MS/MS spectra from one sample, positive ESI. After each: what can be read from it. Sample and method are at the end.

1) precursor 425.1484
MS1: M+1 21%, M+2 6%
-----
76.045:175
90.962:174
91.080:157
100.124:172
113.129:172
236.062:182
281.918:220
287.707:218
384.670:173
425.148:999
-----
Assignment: Tentative composition C21H26KN2O5+. This ion alone may not settle the call. Retention 1.0 min.

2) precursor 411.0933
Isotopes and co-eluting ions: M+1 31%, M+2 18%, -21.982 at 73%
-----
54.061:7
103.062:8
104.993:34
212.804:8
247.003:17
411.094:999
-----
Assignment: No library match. No confident formula. Retention 1.2 min.

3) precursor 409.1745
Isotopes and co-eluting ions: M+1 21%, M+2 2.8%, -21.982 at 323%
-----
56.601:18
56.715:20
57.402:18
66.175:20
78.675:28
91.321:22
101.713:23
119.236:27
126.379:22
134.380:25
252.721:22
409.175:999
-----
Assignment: Tentative composition C21H26N2NaO5+. This ion alone may not settle the call. Retention 1.0 min.

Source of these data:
Organism or sample type: Homo sapiens
Mass spectrometer: Thermo Scientific Q Exactive Orbitrap
Clinical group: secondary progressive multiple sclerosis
Material: cerebrospinal fluid
Time: run-in end (before transplantation)
Method: lipidomics positive mode
Treatment: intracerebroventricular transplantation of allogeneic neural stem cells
This injection: time group: REND
Title: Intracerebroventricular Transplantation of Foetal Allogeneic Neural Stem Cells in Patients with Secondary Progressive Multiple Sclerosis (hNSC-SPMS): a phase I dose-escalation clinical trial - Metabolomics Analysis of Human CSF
